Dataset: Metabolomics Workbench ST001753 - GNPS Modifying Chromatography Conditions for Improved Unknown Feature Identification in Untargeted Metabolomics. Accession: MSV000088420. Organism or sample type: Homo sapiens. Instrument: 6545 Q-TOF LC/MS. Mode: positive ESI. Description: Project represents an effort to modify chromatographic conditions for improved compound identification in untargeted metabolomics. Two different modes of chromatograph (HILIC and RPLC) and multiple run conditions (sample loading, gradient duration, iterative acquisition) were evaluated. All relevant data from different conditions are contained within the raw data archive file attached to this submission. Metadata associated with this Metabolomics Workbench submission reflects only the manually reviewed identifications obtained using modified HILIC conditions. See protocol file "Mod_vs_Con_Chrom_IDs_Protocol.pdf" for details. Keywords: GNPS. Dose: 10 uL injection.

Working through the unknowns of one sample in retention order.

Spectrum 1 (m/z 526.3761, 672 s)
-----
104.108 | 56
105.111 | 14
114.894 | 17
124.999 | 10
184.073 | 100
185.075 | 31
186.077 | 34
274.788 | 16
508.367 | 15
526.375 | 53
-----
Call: Ion formula probably C26H55NO7P+. What was isolated is the M+2 isotope of that ion. Estimated probability 0.80.

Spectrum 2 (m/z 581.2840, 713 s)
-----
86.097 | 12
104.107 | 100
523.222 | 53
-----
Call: Fragments with one fitting formula: 104.107 C5H14NO+, 86.097 C5H12N+. Commonly read as 104.107 (choline), though other structures fit. Formula: undetermined. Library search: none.

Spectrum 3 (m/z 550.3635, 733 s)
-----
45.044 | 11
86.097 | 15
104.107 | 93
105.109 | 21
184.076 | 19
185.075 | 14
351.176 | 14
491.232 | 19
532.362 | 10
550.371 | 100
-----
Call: Fragments with one fitting formula: 104.107 C5H14NO+, 86.097 C5H12N+. Commonly read as 104.107 (choline), though other structures fit. Formula: undetermined. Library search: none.
